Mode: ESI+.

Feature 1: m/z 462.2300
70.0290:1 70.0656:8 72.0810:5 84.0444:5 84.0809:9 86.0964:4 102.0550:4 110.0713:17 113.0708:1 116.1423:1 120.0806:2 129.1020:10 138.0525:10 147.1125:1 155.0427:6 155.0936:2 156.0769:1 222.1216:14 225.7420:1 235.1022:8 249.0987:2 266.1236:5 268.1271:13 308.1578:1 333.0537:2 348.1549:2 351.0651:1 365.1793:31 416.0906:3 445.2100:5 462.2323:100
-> Small ions: 129.1020 C6H13N2O+, 120.0806 C8H10N+, 110.0713 C5H8N3+, 102.0550 C4H8NO2+, 86.0964 C5H12N+, 84.0809 C5H10N+, 84.0444 C4H6NO+, 72.0810 C4H10N+, 70.0656 C4H8N+. Retention 1.3 min.

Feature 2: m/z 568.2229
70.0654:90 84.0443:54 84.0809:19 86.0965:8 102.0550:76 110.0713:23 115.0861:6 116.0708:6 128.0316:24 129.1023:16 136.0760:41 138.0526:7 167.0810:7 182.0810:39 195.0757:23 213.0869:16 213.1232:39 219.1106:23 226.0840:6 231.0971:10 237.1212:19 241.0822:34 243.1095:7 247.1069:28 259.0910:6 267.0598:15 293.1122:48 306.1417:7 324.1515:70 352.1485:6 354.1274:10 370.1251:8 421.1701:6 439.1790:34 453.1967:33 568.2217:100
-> Mass differences fit C5H7NO3 to 439.1790. Small ions: 136.0760 C8H10NO+, 129.1023 C6H13N2O+, 116.0708 C5H10NO2+, 115.0861 C5H11N2O+, 110.0713 C5H8N3+, 102.0550 C4H8NO2+, 86.0965 C5H12N+, 84.0809 C5H10N+, 84.0443 C4H6NO+, 70.0654 C4H8N+. Retention 1.3 min.

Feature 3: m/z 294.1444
56.0499:3 70.0654:15[C4H8N+] 72.0810:7[C4H10N+] 83.0605:68[C4H7N2+] 84.0445:57[C4H6NO+] 84.0809:8[C5H10N+] 86.0964:3 101.0710:16[C4H9N2O+] 110.0711:2 116.0706:4 120.0807:89[C8H10N+] 121.0840:4 129.0659:4 129.1022:3 149.0594:2 166.0863:85[C9H12NO2+] 167.0897:3 186.0914:8[C12H12NO+] 230.1287:13[C13H16N3O+ (CH2O2 + H2O lost)] 231.1127:51[C13H15N2O2+ (CH5NO2 lost)] 232.0962:3 232.1173:2 259.1075:4[C14H15N2O3+ (H2O + NH3 lost)] 276.1339:100[C14H18N3O3+ (H2O lost)] 277.1163:37 278.1212:3 294.1432:4[C14H20N3O4+ precursor]
-> Tentatively Gln-Phe, NC(=O)CCC(N)C(=O)NC(Cc1ccccc1)C(=O)O or a related isomer (C14H19N3O4, [M+H]+). Likely class: Carboxylic acids and derivatives. Retention 1.3 min.
Candidates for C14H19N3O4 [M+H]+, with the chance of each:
69% Gln-Phe, NC(=O)CCC(N)C(=O)NC(Cc1ccccc1)C(=O)O
31% other

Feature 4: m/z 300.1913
70.0654:65[C4H8N+] 84.0445:8[C4H6NO+] 86.0965:22[C5H12N+] 102.0551:2 183.1492:9[C10H19N2O+] 187.1077:100[C8H15N2O3+] 188.1111:3 204.0632:5 211.1438:9[C11H19N2O2+ (C3H7NO2 lost)] 300.1914:10[C14H26N3O4+ precursor]
-> C14H26N3O4+; most likely C14H25N3O4 as [M+H]+. No structure assigned. Likely class: Carboxylic acids and derivatives. Retention 1.3 min.
Candidates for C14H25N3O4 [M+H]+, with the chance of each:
16% Ile-Pro-Ala, CCC(C)C(N)C(=O)N1CCCC1C(=O)NC(C)C(=O)O
11% Leu-Pro-Ala, CC(C)CC(N)C(=O)N1CCCC1C(=O)NC(C)C(=O)O
73% other

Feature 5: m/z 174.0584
55.0184:100[C3H3O+] 61.0111:4 70.0653:13[C4H8N+] 71.0493:6[C4H7O+] 72.0447:4 75.0265:3 86.0601:19[C4H8NO+ (C3H4OS lost)] 86.0965:4 90.9033:5 91.0542:6[C7H7+ (H5NO2S lost)] 92.9004:5 102.0373:11[C4H8NS+ (C3H4O2 lost)] 103.0212:4 114.0372:5[C5H8NS+ (C2H4O2 lost)] 115.0212:25[C5H7OS+ (C2H5NO lost)] 116.0707:12[C5H10NO2+ (C2H2S lost)] 118.0651:19 120.0478:9[C4H10NOS+ (C3H2O lost)] 122.0193:5 128.0165:7[C5H6NOS+ (C2H6O lost)] 130.0650:10 131.9296:3 132.0478:78[C5H10NOS+ (C2H2O lost)] 132.0808:3 133.9267:6 146.0601:11 149.9404:9 150.0143:8 150.9411:3 151.9375:22 157.0762:28 158.0603:9 174.0562:9[C7H12NO2S+ precursor]
-> Best ion formula, uncertain: C7H12NO2S+. Retention 1.3 min.
Candidates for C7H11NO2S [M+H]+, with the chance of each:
23% S-(2-acetamidoethyl) prop-2-enethioate, C=CC(=O)SCCNC(C)=O
77% other

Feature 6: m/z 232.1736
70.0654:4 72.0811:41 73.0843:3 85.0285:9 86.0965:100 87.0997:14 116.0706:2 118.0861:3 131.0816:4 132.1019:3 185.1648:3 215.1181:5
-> Tentatively ValylIsoleucine, CCC(C)C(NC(=O)C(N)C(C)C)C(=O)O or a related isomer (C11H22N2O3, [M+H]+). Likely class: Carboxylic acids and derivatives. The selected precursor is its M+1 isotope peak. Retention 1.3 min.

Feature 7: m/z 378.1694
55.0547:2 56.0499:8[C3H6N+] 70.0654:7[C4H8N+] 72.0810:46[C4H10N+] 84.0445:11[C4H6NO+] 84.0809:5[C5H10N+] 86.0965:3 102.0550:16[C4H8NO2+] 104.0528:35[C4H10NS+] 129.1022:5[C6H13N2O+] 133.0317:25[C5H9O2S+] 138.0913:9[C8H12NO+] 150.0583:100[C5H12NO2S+] 151.0618:3 155.1180:4[C8H15N2O+] 156.1019:9[C8H14NO2+] 183.1128:71[C9H15N2O2+] 184.1160:3 201.1233:67[C9H17N2O3+] 202.1265:3 211.1078:13[C10H15N2O3+] 229.1183:11[C10H17N2O4+] 249.1269:3
-> Tentatively Glu-Val-Met, CSCCC(NC(=O)C(NC(=O)C(N)CCC(=O)O)C(C)C)C(=O)O or a related isomer (C15H27N3O6S, [M+H]+). Retention 1.3 min.
Candidates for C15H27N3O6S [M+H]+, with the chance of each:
53% Glu-Val-Met, CSCCC(NC(=O)C(NC(=O)C(N)CCC(=O)O)C(C)C)C(=O)O
47% other

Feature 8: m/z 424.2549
70.0654:67[C4H8N+] 72.0811:9[C4H10N+] 84.0810:4 86.0965:47[C5H12N+] 110.0714:9[C5H8N3+] 127.0866:9[C6H11N2O+] 129.1022:4 130.0499:4[C5H8NO3+] 136.0757:5[C8H10NO+] 147.0763:6[C5H11N2O3+] 155.0813:7[C7H11N2O2+] 156.0766:23[C6H10N3O2+] 185.1647:23[C10H21N2O+] 212.1030:100[C9H14N3O3+] 213.1066:5 213.1599:10[C11H21N2O2+] 229.1551:2
-> Best ion formula, uncertain: C20H34N5O5+. Retention 1.3 min.

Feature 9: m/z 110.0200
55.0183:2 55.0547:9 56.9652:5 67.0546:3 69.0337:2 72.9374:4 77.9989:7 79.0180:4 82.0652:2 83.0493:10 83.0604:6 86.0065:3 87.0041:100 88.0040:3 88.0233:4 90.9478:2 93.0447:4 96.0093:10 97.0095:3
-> Unknown. Retention 1.3 min.

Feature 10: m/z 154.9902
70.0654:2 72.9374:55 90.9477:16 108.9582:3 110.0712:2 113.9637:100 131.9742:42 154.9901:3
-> Reads as inorganic or metal-containing ion. Retention 1.3 min.

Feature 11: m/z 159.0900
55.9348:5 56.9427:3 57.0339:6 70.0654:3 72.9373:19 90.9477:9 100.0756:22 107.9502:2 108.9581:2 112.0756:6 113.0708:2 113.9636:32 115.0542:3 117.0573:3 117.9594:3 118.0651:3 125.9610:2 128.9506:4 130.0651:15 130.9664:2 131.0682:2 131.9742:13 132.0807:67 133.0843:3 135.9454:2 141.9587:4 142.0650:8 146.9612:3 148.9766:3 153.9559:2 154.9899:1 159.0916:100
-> C10H11N2+; most likely C10H10N2 as [M+H]+. No structure assigned. Retention 1.3 min.

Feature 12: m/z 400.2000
70.0654:90[C4H8N+] 71.0687:3 83.0605:3 86.0966:4 110.0713:100[C5H8N3+] 111.0747:2 116.0704:2 124.0369:3 138.0661:2 156.0773:4[C6H10N3O2+] 170.0437:3 172.0403:6 235.1189:42[C11H15N4O2+] 236.1221:3 251.0997:3 263.1389:43[C14H19N2O3+] 264.1422:4 269.1104:14 271.1086:13[C15H15N2O3+] 336.1811:4[C19H22N5O+ (CH2O2 + H2O lost)] 346.1658:3 364.1767:35[C20H22N5O2+ (2 H2O lost)] 365.1812:4 382.1873:20[C20H24N5O3+ (H2O lost)] 383.1259:2 383.1899:3 400.1989:4[C20H26N5O4+ precursor]
-> Tentatively NC(Cc1cnc[nH]1)C(=O)N1CCCC1C(=O)NC(Cc1ccccc1)C(=O)O or a related isomer (C20H25N5O4, [M+H]+). Likely class: Polypeptides. Retention 1.3 min.
Candidates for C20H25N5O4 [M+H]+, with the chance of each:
59% NC(Cc1cnc[nH]1)C(=O)N1CCCC1C(=O)NC(Cc1ccccc1)C(=O)O
41% other

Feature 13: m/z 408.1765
70.0654:100[C4H8N+] 136.0757:35[C8H10NO+] 147.0440:3 148.0604:6[C5H10NO4+] 233.1284:13[C13H17N2O2+] 245.1131:96[C10H17N2O5+] 246.1164:5 261.1231:9[C14H17N2O3+] 408.1764:11[C19H26N3O7+ precursor]
-> Tentatively Tyr-Pro-Glu, NC(Cc1ccc(O)cc1)C(=O)N1CCCC1C(=O)NC(CCC(=O)O)C(=O)O or a related isomer (C19H25N3O7, [M+H]+). Likely class: Polypeptides. Retention 1.3 min.
Candidates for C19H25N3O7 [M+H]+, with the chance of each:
64% Tyr-Pro-Glu, NC(Cc1ccc(O)cc1)C(=O)N1CCCC1C(=O)NC(CCC(=O)O)C(=O)O
36% other

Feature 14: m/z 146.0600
84.0445:4 84.0809:3 86.0965:22 91.0542:4 118.0651:100[C8H8N+ (CO lost)] 119.0685:5 122.0192:8 146.0600:36[C9H8NO+ precursor]
-> The ion is C9H8NO+. Likely class: Indoles and derivatives. A better scan would help confirm this. Retention 1.4 min.

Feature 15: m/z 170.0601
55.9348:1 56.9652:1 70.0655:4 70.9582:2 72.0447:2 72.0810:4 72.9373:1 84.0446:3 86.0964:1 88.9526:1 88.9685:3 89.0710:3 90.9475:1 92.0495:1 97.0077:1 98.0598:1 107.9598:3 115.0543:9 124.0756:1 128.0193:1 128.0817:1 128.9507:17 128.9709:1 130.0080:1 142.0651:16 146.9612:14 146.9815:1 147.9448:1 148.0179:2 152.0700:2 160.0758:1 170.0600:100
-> [M+H-H2O]+ of C11H9NO2; best candidate, uncertain: Indoleacrylic acid, O=C(O)C=Cc1c[nH]c2ccccc12. Retention 1.4 min.

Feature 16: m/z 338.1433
70.0654:4[C4H8N+] 72.0810:2[C4H10N+] 83.0605:1[C4H7N2+] 84.0445:2[C4H6NO+] 84.0809:2[C5H10N+] 86.0964:1[C5H12N+] 110.0712:2[C5H8N3+] 116.0706:1[C5H10NO2+] 124.0368:1[C4H7NNaO2+] 129.1020:2[C6H13N2O+] 151.0477:1[C5H8N2NaO2+] 152.0324:2[C5H7NNaO3+] 168.0742:4[C5H11N3NaO2+] 178.0587:1[C6H9N3NaO2+] 180.1134:2[C9H14N3O+] 192.0742:2[C7H11N3NaO2+] 193.0583:9[C7H10N2NaO3+] 195.0744:1[C7H12N2NaO3+] 208.1079:2[C10H14N3O2+] 210.0842:2 262.0797:1[C10H13N3NaO4+ (C2H8N2O lost)] 276.0947:1[C11H15N3NaO4+ (CH6N2O lost)] 277.1274:1[C11H18N4NaO3+ (CH3NO2 lost)] 278.1216:1[C10H17N5NaO3+ (C2H4O2 lost)] 279.1055:1[C10H16N4NaO4+ (C2H5NO lost)] 293.1215:11[C11H18N4NaO4+ (CH3NO lost)] 294.1424:1 320.1331:3[C12H19N5NaO4+ (H2O lost)] 321.1165:11[C12H18N4NaO5+ (NH3 lost)] 322.1198:1 338.1430:100[C12H21N5NaO5+ precursor]
-> Tentatively N2-Acetyl-glutaminyl-glutamamide, CC(=O)NC(CCC(N)=O)C(=O)NC(CCC(N)=O)C(N)=O or a related isomer (C12H21N5O5, [M+Na]+). Likely class: Carboxylic acids and derivatives. Retention 1.4 min.
Candidates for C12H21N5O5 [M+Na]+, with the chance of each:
44% N2-Acetyl-glutaminyl-glutamamide, CC(=O)NC(CCC(N)=O)C(=O)NC(CCC(N)=O)C(N)=O
56% other

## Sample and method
Source given for the study: food fermentation metagenome
Acquired on: Q Exactive
Study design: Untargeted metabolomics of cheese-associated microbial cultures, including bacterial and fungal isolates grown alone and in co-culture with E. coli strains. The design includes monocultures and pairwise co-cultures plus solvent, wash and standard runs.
Preparation in this study: Cultures extracted with solvent; analysed by C18 reversed-phase UHPLC on a Thermo Q Exactive in positive mode.
Method: C18 RP-UHPLC positive, Q Exactive
Dataset: cheese cultures - Jan 2018
